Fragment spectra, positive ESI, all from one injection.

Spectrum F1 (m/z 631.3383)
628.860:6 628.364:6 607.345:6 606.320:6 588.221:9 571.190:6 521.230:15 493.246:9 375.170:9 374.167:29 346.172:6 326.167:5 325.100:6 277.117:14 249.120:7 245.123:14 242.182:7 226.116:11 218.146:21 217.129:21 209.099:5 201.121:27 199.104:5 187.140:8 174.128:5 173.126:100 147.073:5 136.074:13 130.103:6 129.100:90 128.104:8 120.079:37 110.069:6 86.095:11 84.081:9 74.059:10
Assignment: By mass alone: 84.081 C5H10N+, 74.059 C3H8NO+. No formula scored well. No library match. Eluted at 3.9 min.

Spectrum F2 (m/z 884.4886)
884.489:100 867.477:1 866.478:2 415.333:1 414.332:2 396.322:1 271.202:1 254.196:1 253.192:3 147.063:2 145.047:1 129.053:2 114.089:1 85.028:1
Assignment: Losses from the precursor: H2O to 866.478. By mass alone: 85.028 C4H5O2+. No formula scored well. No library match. Eluted at 3.9 min.

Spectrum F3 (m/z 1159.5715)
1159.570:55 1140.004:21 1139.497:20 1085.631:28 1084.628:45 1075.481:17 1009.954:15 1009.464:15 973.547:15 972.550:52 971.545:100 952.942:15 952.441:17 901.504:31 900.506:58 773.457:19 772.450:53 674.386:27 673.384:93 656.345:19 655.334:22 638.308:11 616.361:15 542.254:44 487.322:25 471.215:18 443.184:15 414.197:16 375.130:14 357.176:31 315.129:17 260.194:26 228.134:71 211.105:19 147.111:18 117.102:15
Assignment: By mass alone: 147.111 C6H15N2O2+, 117.102 C5H13N2O+. No formula scored well. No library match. Eluted at 4.3 min.

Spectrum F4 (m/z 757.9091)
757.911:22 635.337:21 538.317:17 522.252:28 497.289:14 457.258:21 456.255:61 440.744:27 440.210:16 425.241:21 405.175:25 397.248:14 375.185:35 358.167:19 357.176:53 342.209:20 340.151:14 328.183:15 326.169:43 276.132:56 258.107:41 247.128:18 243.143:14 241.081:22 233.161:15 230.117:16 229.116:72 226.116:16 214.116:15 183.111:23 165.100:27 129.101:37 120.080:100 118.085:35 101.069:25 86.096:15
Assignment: By mass alone: 118.085 C5H12NO2+, 86.096 C5H12N+. Often a marker: 86.096 (leucine or isoleucine immonium); isomers are possible. No formula scored well. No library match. Eluted at 4.4 min.

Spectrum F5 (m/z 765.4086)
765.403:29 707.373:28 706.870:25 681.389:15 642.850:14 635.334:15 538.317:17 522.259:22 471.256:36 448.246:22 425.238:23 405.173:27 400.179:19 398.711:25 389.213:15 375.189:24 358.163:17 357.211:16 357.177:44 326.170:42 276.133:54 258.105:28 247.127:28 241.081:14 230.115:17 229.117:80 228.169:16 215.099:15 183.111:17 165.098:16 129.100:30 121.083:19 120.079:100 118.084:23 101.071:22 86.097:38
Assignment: By mass alone: 101.071 C4H9N2O+, 86.097 C5H12N+. Often a marker: 86.097 (leucine or isoleucine immonium); isomers are possible. No formula scored well. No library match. Eluted at 4.4 min.

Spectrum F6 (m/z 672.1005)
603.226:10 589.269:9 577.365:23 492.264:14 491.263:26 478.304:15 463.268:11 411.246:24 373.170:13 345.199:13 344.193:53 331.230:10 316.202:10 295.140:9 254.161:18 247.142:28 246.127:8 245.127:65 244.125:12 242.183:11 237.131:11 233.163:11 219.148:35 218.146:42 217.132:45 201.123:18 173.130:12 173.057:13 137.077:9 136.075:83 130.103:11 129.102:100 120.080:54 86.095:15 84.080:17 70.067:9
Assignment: By mass alone: 86.095 C5H12N+, 84.080 C5H10N+. Often a marker: 84.080 (lysine or pipecolate immonium); isomers are possible. No formula scored well. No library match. Eluted at 4.4 min.

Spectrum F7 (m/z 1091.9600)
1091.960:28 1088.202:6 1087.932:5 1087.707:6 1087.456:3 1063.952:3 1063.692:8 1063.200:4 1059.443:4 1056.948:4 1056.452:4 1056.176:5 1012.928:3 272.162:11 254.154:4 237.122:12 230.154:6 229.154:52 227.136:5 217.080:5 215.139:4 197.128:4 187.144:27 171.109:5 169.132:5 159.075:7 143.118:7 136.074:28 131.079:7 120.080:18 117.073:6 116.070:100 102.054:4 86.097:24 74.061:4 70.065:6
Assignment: By mass alone: 143.118 C7H15N2O+, 116.070 C5H10NO2+, 86.097 C5H12N+, 70.065 C4H8N+. Often a marker: 86.097 (leucine or isoleucine immonium); isomers are possible. No formula scored well. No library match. Eluted at 4.8 min.

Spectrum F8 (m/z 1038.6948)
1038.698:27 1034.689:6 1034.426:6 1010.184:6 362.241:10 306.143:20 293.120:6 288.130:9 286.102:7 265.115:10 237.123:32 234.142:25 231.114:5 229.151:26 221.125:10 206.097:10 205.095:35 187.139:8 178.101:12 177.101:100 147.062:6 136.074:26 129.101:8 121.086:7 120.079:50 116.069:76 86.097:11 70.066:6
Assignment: By mass alone: 121.086 C5H13O3+, 116.069 C5H10NO2+, 86.097 C5H12N+. No formula scored well. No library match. Eluted at 4.8 min.

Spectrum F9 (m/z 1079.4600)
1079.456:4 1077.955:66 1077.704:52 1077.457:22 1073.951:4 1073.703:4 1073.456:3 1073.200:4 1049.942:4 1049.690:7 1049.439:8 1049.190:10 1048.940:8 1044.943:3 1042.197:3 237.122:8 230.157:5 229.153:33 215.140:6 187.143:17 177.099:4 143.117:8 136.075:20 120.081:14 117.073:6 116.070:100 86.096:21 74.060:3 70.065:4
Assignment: By mass alone: 116.070 C5H10NO2+, 86.096 C5H12N+. Often a marker: 86.096 (leucine or isoleucine immonium); isomers are possible. No formula scored well. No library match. Eluted at 4.8 min.

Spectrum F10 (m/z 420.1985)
283.116:19[C14H19O6+] 265.108:5[C14H17O5+] 137.058:11[C8H9O2+] 120.052:10 119.048:100[C8H7O+] 81.036:4
Assignment: C22H30NO7+; most likely C22H26O7 as [M+NH4]+. No structure assigned. Eluted at 5.1 min.

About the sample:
Organism or sample type: Solanum tuberosum
Instrument: maXis
Preparation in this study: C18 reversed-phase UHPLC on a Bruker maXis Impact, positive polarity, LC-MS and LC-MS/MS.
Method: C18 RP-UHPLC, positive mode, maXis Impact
Project: Food potato 2018
Accession: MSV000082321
